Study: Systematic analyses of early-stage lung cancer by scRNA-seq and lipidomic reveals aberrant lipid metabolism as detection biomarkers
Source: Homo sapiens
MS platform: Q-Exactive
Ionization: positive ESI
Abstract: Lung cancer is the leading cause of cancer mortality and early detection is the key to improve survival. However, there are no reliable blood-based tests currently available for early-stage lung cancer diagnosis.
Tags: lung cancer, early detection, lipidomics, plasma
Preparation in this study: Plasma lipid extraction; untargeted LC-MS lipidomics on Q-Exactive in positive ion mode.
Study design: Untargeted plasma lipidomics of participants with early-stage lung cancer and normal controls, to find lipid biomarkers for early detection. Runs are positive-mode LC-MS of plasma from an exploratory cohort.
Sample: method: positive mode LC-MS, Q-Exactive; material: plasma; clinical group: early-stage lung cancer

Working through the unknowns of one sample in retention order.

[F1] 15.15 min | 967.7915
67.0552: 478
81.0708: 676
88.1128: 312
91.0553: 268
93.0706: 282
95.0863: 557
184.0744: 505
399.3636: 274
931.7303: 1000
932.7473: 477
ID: Small ions: 95.0863 C7H11+, 93.0706 C7H9+, 91.0553 C7H7+, 88.1128 C5H14N+, 81.0708 C6H9+, 67.0552 C5H7+. Commonly read as 91.0553 (benzyl or tropylium), though other structures fit. Formula: undetermined. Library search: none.

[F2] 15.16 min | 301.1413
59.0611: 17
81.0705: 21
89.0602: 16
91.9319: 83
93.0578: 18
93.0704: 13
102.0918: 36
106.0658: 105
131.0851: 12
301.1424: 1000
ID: Ion formula probably C16H22NaO4+. A better scan would help confirm this.

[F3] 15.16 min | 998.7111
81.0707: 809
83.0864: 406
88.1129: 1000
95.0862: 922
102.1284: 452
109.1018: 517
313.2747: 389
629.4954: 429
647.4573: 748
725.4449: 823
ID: Small ions: 109.1018 C8H13+, 102.1284 C6H16N+, 95.0862 C7H11+, 88.1129 C5H14N+, 83.0864 C6H11+, 81.0707 C6H9+. Formula: undetermined. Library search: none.
